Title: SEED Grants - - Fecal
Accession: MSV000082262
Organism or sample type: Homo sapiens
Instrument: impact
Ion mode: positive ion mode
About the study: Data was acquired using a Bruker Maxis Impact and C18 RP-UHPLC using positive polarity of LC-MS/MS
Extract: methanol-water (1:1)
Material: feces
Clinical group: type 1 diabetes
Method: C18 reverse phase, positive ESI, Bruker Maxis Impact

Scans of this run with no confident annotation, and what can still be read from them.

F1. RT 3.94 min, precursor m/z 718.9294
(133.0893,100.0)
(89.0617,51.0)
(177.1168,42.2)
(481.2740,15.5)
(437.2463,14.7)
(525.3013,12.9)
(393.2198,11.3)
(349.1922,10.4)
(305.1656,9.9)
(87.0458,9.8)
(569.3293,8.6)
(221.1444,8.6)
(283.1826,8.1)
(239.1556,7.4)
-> Fragments with one fitting formula: 89.0617 C4H9O2+, 87.0458 C4H7O2+. Often a marker: 89.0617 (polyethylene glycol unit); isomers are possible.

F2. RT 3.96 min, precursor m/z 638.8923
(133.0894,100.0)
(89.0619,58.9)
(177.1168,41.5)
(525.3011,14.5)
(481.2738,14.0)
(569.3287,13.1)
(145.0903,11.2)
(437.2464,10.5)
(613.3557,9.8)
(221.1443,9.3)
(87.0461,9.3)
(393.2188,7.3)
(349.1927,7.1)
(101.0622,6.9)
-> Fragments with one fitting formula: 101.0622 C5H9O2+, 89.0619 C4H9O2+, 87.0461 C4H7O2+. Often a marker: 89.0619 (polyethylene glycol unit); isomers are possible.

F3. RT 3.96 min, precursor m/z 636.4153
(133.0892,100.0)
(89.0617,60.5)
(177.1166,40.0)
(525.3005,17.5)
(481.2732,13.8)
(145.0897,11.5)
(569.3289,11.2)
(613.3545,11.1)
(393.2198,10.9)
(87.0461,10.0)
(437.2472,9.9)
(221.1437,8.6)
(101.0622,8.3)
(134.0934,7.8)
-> Fragments with one fitting formula: 101.0622 C5H9O2+, 89.0617 C4H9O2+, 87.0461 C4H7O2+. Often a marker: 89.0617 (polyethylene glycol unit); isomers are possible.

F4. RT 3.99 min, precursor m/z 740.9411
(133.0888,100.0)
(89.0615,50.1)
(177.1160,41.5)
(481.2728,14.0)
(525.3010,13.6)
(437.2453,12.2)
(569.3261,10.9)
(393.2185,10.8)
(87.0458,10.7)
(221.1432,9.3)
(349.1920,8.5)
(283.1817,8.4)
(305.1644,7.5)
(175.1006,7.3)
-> Fragments with one fitting formula: 89.0615 C4H9O2+, 87.0458 C4H7O2+. Often a marker: 89.0615 (polyethylene glycol unit); isomers are possible.

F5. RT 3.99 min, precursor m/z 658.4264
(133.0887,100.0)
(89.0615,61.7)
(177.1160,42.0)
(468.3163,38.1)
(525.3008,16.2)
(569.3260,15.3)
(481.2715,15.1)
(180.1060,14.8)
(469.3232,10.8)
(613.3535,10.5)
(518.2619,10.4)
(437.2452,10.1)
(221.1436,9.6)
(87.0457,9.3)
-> Fragments with one fitting formula: 89.0615 C4H9O2+, 87.0457 C4H7O2+. Often a marker: 89.0615 (polyethylene glycol unit); isomers are possible.

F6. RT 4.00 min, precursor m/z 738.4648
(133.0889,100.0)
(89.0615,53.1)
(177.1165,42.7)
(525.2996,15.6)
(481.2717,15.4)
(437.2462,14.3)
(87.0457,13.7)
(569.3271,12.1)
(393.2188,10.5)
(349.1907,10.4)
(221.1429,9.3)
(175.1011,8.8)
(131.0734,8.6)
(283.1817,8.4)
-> Ranked ion formulas (unconfirmed): C36H68NO14+, score 0.15. Fragments with one fitting formula: 89.0615 C4H9O2+, 87.0457 C4H7O2+. Often a marker: 89.0615 (polyethylene glycol unit); isomers are possible.

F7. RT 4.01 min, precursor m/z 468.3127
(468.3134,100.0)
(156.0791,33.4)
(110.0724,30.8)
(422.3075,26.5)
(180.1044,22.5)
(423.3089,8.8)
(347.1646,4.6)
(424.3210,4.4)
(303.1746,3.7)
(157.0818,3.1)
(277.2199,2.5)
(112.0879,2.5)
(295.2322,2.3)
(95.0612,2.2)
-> Ion formula probably C24H42N3O6+. Confidence 0.77.
Peak formulas, by exact mass: m/z 95.0612 C5H7N2+; m/z 110.0724 C5H8N3+; m/z 112.0879 C5H10N3+; m/z 156.0791 C6H10N3O2+; m/z 180.1044 C10H14NO2+; m/z 277.2199 C18H29O2+; m/z 422.3075 C23H40N3O4+; m/z 424.3210 C23H42N3O4+; m/z 468.3134 C24H42N3O6+ (precursor)

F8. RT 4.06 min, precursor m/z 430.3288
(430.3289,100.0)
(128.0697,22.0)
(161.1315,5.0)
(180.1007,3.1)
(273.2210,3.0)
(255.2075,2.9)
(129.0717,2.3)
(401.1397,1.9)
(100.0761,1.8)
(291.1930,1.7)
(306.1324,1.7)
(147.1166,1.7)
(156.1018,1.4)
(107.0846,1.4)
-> Ranked ion formulas (unconfirmed): C22H44N3O5+, score 0.13.
